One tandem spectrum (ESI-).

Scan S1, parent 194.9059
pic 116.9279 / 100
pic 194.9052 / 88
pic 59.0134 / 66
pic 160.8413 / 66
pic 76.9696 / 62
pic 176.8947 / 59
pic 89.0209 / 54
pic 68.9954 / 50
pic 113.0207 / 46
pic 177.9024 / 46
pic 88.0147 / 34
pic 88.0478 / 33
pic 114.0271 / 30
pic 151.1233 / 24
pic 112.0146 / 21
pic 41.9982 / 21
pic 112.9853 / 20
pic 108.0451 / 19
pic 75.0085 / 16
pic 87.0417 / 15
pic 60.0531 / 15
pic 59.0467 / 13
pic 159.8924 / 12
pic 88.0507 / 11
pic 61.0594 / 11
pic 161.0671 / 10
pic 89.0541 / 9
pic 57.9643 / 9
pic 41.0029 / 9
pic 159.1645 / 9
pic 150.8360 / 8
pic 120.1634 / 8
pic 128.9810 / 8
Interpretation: Likely iron adduct ion: FeC2H3O5S-. A better scan would help confirm this. Eluted at 6.3 min. CE 35.

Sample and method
Organism: Homo sapiens
Instrument: Thermo Orbitrap Fusion Lumos Tribrid
Clinical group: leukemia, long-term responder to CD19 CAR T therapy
Time: day 28 after CAR T infusion
Material: bone marrow serum
Treatment: CD19 CAR T cell therapy
Method: HILIC negative
Run details: sample source: Bone marrow serum
Dataset: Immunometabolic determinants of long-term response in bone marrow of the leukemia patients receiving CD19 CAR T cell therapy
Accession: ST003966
